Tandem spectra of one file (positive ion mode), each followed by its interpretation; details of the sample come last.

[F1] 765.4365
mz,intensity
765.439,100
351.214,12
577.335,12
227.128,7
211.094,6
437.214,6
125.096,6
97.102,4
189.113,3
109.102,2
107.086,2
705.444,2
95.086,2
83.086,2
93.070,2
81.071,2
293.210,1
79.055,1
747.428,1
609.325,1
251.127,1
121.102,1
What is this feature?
Ion C39H66NaO13+, likely [M+Na]+ of C39H66O13; structure open. (p = 0.79). RT = 9.2 min.
Fragment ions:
- 79.055: C6H7+
- 81.071: C6H9+
- 83.086: C6H11+
- 93.070: C7H9+
- 95.086: C7H11+
- 97.102: C7H13+
- 107.086: C8H11+
- 109.102: C8H13+
- 121.102: C9H13+
- 125.096: C8H13O+
- 189.113: C9H17O4+
- 211.094: C9H16NaO4+
- 227.128: C12H19O4+
- 251.127: C12H20NaO4+
- 293.210: C16H30NaO3+
- 351.214: C18H32NaO5+
- 437.214: C21H34NaO8+
- 577.335: C30H50NaO9+ loss of C9H16O4
- 609.325: C30H50NaO11+ loss of C9H16O2
- 747.428: C39H64NaO12+ loss of H2O
- 765.439: precursor

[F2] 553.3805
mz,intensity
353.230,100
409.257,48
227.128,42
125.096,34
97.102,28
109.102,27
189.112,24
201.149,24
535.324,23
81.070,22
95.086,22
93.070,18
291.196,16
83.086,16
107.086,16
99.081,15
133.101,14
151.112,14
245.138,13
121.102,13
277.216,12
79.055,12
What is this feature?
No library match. No confident formula. By mass alone: 151.112 C10H15O+, 133.101 C10H13+, 125.096 C8H13O+, 121.102 C9H13+, 109.102 C8H13+, 107.086 C8H11+, 99.081 C6H11O+, 97.102 C7H13+, 95.086 C7H11+, 93.070 C7H9+, 83.086 C6H11+, 81.070 C6H9+, 79.055 C6H7+. RT = 9.3 min

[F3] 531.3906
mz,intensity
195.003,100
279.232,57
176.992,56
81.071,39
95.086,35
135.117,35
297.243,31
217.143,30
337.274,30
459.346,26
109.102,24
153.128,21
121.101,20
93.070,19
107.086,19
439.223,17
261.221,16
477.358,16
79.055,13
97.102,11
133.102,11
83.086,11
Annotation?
Ion formula probably C29H55O8+. This scan alone may not settle the call. (p = 0.65). RT = 9.2 min.
Fragment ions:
- 79.055: C6H7+
- 81.071: C6H9+
- 83.086: C6H11+
- 93.070: C7H9+
- 95.086: C7H11+
- 97.102: C7H13+
- 107.086: C8H11+
- 109.102: C8H13+
- 121.101: C9H13+
- 133.102: C10H13+
- 135.117: C10H15+
- 153.128: C10H17O+
- 217.143: C11H21O4+
- 261.221: C18H29O+
- 279.232: C18H31O2+
- 297.243: C18H33O3+
- 337.274: C21H37O3+ loss of C8H18O5
- 459.346: C29H47O4+ loss of H8O4
- 477.358: C29H49O5+ loss of 3 H2O

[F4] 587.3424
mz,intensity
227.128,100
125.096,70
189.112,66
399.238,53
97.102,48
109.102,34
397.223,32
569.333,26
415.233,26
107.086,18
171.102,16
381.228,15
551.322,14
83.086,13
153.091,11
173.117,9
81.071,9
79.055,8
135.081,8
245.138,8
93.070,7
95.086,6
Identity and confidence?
Ion formula probably C30H51O11+. RT = 9.0 min.
Fragment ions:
- 79.055: C6H7+
- 81.071: C6H9+
- 83.086: C6H11+
- 93.070: C7H9+
- 95.086: C7H11+
- 97.102: C7H13+
- 107.086: C8H11+
- 109.102: C8H13+
- 125.096: C8H13O+
- 135.081: C9H11O+
- 153.091: C9H13O2+
- 171.102: C9H15O3+
- 173.117: C9H17O3+
- 189.112: C9H17O4+
- 227.128: C12H19O4+
- 245.138: C12H21O5+
- 381.228: C21H33O6+
- 397.223: C21H33O7+ loss of C9H18O4
- 399.238: C21H35O7+ loss of C9H16O4
- 415.233: C21H35O8+ loss of C9H16O3
- 551.322: C30H47O9+ loss of 2 H2O
- 569.333: C30H49O10+ loss of H2O

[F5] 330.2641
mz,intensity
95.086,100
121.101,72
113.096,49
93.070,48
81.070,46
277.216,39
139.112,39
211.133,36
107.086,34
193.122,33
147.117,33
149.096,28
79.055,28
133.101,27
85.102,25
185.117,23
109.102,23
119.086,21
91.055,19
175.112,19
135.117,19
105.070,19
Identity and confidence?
Tentatively CCCCCC1OC1CC1OC1CCCCCCCC(=O)O or a related isomer (C18H32O4, [M+NH4]+). (p = 0.52). RT = 9.0 min.
Ranked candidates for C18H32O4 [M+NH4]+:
- CCCCCC1OC1CC1OC1CCCCCCCC(=O)O (0.41)
- something else (0.59)
Fragment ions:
- 79.055: C6H7+
- 81.070: C6H9+
- 85.102: C6H13+
- 91.055: C7H7+
- 93.070: C7H9+
- 95.086: C7H11+
- 105.070: C8H9+
- 107.086: C8H11+
- 109.102: C8H13+
- 113.096: C7H13O+
- 119.086: C9H11+
- 121.101: C9H13+
- 133.101: C10H13+ loss of C8H23NO4
- 135.117: C10H15+ loss of C8H21NO4
- 139.112: C9H15O+ loss of C9H21NO3
- 147.117: C11H15+ loss of C7H21NO4
- 149.096: C10H13O+ loss of C8H23NO3
- 175.112: C12H15O+ loss of C6H21NO3
- 185.117: C10H17O3+ loss of C8H19NO
- 277.216: C18H29O2+ loss of 2 H2O + NH3

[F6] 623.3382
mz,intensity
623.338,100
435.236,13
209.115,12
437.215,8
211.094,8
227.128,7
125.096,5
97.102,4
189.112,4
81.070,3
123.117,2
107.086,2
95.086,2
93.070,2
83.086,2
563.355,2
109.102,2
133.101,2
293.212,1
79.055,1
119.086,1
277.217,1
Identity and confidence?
Ion C31H52NaO11+, likely [M+Na]+ of C31H52O11; structure open. (p = 0.79). RT = 9.1 min.
Fragment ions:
- 79.055: C6H7+
- 81.070: C6H9+
- 83.086: C6H11+
- 93.070: C7H9+
- 95.086: C7H11+
- 97.102: C7H13+
- 107.086: C8H11+
- 109.102: C8H13+
- 119.086: C9H11+
- 123.117: C9H15+
- 125.096: C8H13O+
- 133.101: C10H13+
- 189.112: C9H17O4+
- 209.115: C10H18NaO3+
- 211.094: C9H16NaO4+
- 227.128: C12H19O4+
- 277.217: C18H29O2+
- 293.212: C18H29O3+
- 435.236: C22H36NaO7+ loss of C9H16O4
- 437.215: C21H34NaO8+ loss of C10H18O3
- 623.338: precursor

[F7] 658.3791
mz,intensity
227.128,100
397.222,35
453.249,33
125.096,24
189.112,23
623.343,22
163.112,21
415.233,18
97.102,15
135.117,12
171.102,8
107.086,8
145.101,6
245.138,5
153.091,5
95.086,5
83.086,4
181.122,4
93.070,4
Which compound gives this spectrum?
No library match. Tentative formulas, best first: C33H56NO12+ (100% of fragment height). The first would be C33H52O12 as [M+NH4]+. Under C33H56NO12+: fragment formulas: 623.343 C33H51O11+, 453.249 C24H37O8+, 415.233 C21H35O8+, 397.222 C21H33O7+, 245.138 C12H21O5+, 227.128 C12H19O4+, 189.112 C9H17O4+, 181.122 C11H17O2+, 171.102 C9H15O3+, 163.112 C11H15O+, 153.091 C9H13O2+, 145.101 C11H13+, 135.117 C10H15+, 125.096 C8H13O+, 107.086 C8H11+, 97.102 C7H13+, 95.086 C7H11+, 93.070 C7H9+, 83.086 C6H11+. Losses from the precursor: H2O + NH3 to 623.343. RT = 9.0 min

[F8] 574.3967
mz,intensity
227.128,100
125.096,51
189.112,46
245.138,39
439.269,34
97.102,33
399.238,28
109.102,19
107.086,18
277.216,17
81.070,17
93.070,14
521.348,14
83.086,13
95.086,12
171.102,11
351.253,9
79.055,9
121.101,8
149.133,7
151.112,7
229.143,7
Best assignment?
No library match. Tentative formulas, best first: C30H56NO9+ (94% of fragment height). By mass alone: 151.112 C10H15O+, 149.133 C11H17+, 125.096 C8H13O+, 121.101 C9H13+, 109.102 C8H13+, 107.086 C8H11+, 97.102 C7H13+, 95.086 C7H11+, 93.070 C7H9+, 83.086 C6H11+, 81.070 C6H9+, 79.055 C6H7+. RT = 9.3 min

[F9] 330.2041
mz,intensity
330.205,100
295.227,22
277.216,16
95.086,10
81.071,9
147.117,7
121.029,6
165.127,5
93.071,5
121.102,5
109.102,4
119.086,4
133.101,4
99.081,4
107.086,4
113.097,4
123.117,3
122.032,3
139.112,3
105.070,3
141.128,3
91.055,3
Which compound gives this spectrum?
Ion C18H29NNaO3+, likely [M+Na]+ of C18H29NO3; structure open. This ion alone may not settle the call. (p = 0.79). RT = 9.1 min.
Fragment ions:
- 81.071: C6H9+
- 91.055: C7H7+
- 93.071: C7H9+
- 95.086: C7H11+
- 99.081: C6H11O+
- 105.070: C8H9+
- 107.086: C8H11+
- 109.102: C8H13+
- 113.097: C7H13O+
- 119.086: C9H11+
- 121.029: C7H5O2+
- 121.102: C9H13+
- 123.117: C9H15+
- 133.101: C10H13+ loss of C8H16NNaO3
- 139.112: C9H15O+ loss of C9H14NNaO2
- 141.128: C9H17O+ loss of C9H12NNaO2
- 147.117: C11H15+ loss of C7H14NNaO3
- 165.127: C11H17O+ loss of C7H12NNaO2
- 277.216: C18H29O2+ loss of NNaO
- 330.205: precursor

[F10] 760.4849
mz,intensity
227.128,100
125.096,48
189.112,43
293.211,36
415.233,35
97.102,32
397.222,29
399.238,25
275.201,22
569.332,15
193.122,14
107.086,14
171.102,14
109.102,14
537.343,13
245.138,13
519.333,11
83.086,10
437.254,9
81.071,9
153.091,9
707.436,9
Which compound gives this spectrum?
Ion C39H70NO13+, likely [M+NH4]+ of C39H66O13; structure open. (p = 0.88). RT = 9.2 min.
Fragment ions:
- 81.071: C6H9+
- 83.086: C6H11+
- 97.102: C7H13+
- 107.086: C8H11+
- 109.102: C8H13+
- 125.096: C8H13O+
- 153.091: C9H13O2+
- 171.102: C9H15O3+
- 189.112: C9H17O4+
- 193.122: C12H17O2+
- 227.128: C12H19O4+
- 245.138: C12H21O5+
- 275.201: C18H27O2+
- 293.211: C18H29O3+
- 397.222: C21H33O7+
- 399.238: C21H35O7+
- 415.233: C21H35O8+
- 437.254: C24H37O7+
- 537.343: C30H49O8+
- 569.332: C30H49O10+ loss of C9H21NO3
- 707.436: C39H63O11+ loss of 2 H2O + NH3

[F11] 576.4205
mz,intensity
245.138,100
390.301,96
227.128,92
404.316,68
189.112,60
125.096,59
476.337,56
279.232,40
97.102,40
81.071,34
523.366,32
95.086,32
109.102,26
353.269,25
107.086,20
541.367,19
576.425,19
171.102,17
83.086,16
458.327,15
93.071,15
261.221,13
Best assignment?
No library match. No confident formula. By mass alone: 171.102 C9H15O3+, 125.096 C8H13O+, 109.102 C8H13+, 107.086 C8H11+, 97.102 C7H13+, 95.086 C7H11+, 93.071 C7H9+, 83.086 C6H11+, 81.071 C6H9+. RT = 9.1 min

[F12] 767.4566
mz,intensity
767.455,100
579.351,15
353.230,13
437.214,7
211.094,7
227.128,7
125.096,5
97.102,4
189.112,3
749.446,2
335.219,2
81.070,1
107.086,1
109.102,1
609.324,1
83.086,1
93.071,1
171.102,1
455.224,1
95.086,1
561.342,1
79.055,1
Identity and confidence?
Ion formula probably C39H68NaO13+. This ion alone may not settle the call. (p = 0.73). RT = 9.0 min.
Fragment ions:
- 79.055: C6H7+
- 81.070: C6H9+
- 83.086: C6H11+
- 93.071: C7H9+
- 95.086: C7H11+
- 97.102: C7H13+
- 107.086: C8H11+
- 109.102: C8H13+
- 125.096: C8H13O+
- 171.102: C9H15O3+
- 189.112: C9H17O4+
- 211.094: C9H16NaO4+
- 227.128: C12H19O4+
- 335.219: C18H32NaO4+
- 353.230: C18H34NaO5+
- 437.214: C21H34NaO8+
- 561.342: C30H50NaO8+
- 579.351: C30H52NaO9+ loss of C9H16O4
- 609.324: C30H50NaO11+ loss of C9H18O2
- 749.446: C39H66NaO12+ loss of H2O
- 767.455: precursor

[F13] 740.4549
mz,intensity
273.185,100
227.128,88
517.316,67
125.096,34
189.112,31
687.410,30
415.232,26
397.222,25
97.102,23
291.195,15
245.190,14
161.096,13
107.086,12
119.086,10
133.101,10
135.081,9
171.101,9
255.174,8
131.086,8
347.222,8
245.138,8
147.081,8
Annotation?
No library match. Tentative formulas, best first: C37H67NNaO12+ (100% of fragment height). By mass alone: 135.081 C9H11O+, 133.101 C10H13+, 131.086 C10H11+, 125.096 C8H13O+, 119.086 C9H11+, 107.086 C8H11+, 97.102 C7H13+. RT = 9.2 min

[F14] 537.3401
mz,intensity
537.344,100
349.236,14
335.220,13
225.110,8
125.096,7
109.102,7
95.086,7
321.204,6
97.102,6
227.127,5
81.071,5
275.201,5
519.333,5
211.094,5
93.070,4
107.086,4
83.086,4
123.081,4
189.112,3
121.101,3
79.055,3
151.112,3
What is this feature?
Ion formula probably C28H50NaO8+. (p = 0.71). RT = 9.2 min.
Fragment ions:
- 79.055: C6H7+
- 81.071: C6H9+
- 83.086: C6H11+
- 93.070: C7H9+
- 95.086: C7H11+
- 97.102: C7H13+
- 107.086: C8H11+
- 109.102: C8H13+
- 121.101: C9H13+
- 123.081: C8H11O+
- 125.096: C8H13O+
- 151.112: C10H15O+
- 189.112: C9H17O4+
- 211.094: C9H16NaO4+
- 225.110: C10H18NaO4+
- 227.127: C12H19O4+
- 275.201: C18H27O2+
- 321.204: C17H30NaO4+
- 335.220: C18H32NaO4+
- 349.236: C19H34NaO4+ loss of C9H16O4
- 537.344: precursor

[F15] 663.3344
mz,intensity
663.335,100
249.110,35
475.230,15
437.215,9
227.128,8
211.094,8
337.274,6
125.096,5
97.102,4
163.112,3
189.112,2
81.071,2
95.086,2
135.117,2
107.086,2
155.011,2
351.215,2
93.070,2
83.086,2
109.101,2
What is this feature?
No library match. Tentative formulas, best first: C33H52NaO12+ (100% of fragment height). By mass alone: 135.117 C10H15+, 125.096 C8H13O+, 107.086 C8H11+, 97.102 C7H13+, 95.086 C7H11+, 93.070 C7H9+, 81.071 C6H9+. RT = 9.0 min

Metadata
Organism: Mus musculus
Acquired on: Q Exactive
Preparation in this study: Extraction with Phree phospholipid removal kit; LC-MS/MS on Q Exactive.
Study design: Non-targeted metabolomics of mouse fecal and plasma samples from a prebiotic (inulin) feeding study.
Extract: Phree phospholipid removal kit
Treatment: inulin prebiotic
Data set: Plasma and Fecal Samples
